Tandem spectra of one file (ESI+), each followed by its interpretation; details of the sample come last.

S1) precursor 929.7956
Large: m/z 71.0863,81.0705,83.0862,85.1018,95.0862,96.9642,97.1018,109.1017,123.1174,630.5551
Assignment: Ion formula C57H110KO6+; adduct and structure open. Likely class: Glycerolipids. Another ion of the same compound would help confirm this. Confidence 0.98. RT 25.3 min. Energy setting: 27.5.

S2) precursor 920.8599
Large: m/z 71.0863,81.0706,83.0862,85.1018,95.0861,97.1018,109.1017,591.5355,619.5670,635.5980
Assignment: Low-mass fragments fit 109.1017 C8H13+, 97.1018 C7H13+, 95.0861 C7H11+, 81.0706 C6H9+, 71.0863 C5H11+. RT 25.4 min. Energy setting: 27.5.

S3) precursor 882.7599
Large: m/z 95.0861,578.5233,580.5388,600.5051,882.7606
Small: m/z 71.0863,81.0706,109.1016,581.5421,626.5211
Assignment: Ion formula C55H102NaO6+; adduct and structure open. The selected precursor is its M+1 isotope peak. RT 25.4 min. Energy setting: 27.5.

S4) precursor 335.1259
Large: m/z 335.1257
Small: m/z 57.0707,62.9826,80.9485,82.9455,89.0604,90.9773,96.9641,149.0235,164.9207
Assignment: Tentative composition C19H20NaO4+. This scan alone may not settle the call. RT 25.3 min. Energy setting: 27.5.

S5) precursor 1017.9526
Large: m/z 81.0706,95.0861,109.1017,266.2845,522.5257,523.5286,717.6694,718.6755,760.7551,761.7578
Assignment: Ion formula C64H125N2O6+; adduct and structure open. Another ion of the same compound would help confirm this. Confidence 0.96. RT 25.4 min. Energy setting: 27.5.

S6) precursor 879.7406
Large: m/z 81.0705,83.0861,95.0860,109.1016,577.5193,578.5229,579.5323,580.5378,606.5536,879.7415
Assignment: Tentative composition C55H100NaO6+. Likely class: Glycerolipids. This scan alone may not settle the call. Confidence 0.86. The spectrum may be mixed. RT 25.4 min. Energy setting: 27.5.

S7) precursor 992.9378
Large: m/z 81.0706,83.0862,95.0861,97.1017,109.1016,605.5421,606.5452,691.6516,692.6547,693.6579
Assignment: Low-mass fragments fit 109.1016 C8H13+, 97.1017 C7H13+, 95.0861 C7H11+, 83.0862 C6H11+, 81.0706 C6H9+. RT 25.4 min. Energy setting: 27.5.

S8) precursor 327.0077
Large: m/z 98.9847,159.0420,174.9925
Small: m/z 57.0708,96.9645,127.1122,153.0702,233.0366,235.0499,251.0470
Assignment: Tentative composition C9H19Cl3O4P+. The spectrum may be mixed. RT 25.4 min. Energy setting: 27.5.

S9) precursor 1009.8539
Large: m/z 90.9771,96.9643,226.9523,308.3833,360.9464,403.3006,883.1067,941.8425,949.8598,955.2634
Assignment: Ion formula C63H118KO6+; adduct and structure open. Another ion of the same compound would help confirm this. RT 25.3 min. Energy setting: 27.5.

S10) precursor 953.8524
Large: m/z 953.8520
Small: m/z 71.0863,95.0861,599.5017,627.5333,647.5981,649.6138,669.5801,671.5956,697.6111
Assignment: Main product ions: 671.5956 C42H80NaO4+, 669.5801 C42H78NaO4+. Ion C60H114NaO6+, likely [M+Na]+ of C60H114O6; structure open. Confidence 0.71. RT 25.3 min. Energy setting: 27.5.

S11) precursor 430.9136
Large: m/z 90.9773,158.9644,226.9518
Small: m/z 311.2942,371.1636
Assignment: Likely salt cluster ion: C6H6O12Na7+. Confidence 0.84. RT 25.5 min. Energy setting: 27.5.

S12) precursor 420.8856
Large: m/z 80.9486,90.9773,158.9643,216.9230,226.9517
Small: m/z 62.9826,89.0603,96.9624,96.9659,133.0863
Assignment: Reads as inorganic or metal-containing ion. Confidence 0.80. RT 25.2 min. Energy setting: 27.5.

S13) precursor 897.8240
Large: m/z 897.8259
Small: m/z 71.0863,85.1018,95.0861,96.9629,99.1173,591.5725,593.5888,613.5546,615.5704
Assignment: Peaks explained: 615.5704 C39H76NaO3+, 593.5888 C39H77O3+, 85.1018 C6H13+, 71.0863 C5H11+. Tentative composition C57H110NaO5+. RT 25.3 min. Energy setting: 27.5.

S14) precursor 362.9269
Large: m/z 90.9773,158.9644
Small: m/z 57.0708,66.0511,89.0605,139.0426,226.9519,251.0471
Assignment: Likely salt cluster ion: C5H5O10Na6+. Confidence 0.94. RT 25.3 min. Energy setting: 27.5.

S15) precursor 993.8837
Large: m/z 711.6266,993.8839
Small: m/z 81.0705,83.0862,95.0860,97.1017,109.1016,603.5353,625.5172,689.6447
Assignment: Fragments: 689.6447 C43H86NaO4+, 95.0860 C7H11+. Ion formula C63H118NaO6+; adduct and structure open. Likely class: Glycerolipids. Confidence 0.96. RT 25.3 min. Energy setting: 27.5.

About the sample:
Organism or sample type: Homo sapiens
Mass spectrometer: Thermo Q Exactive Orbitrap
Study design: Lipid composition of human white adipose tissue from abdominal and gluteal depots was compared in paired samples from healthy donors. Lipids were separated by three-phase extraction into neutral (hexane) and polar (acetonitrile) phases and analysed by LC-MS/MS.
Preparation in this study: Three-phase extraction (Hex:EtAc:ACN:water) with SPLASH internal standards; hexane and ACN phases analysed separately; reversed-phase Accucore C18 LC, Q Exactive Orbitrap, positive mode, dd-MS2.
Extract: hexane phase (neutral lipids)
Clinical group: healthy
Material: adipose tissue
Run details: extraction phase: HEX
Data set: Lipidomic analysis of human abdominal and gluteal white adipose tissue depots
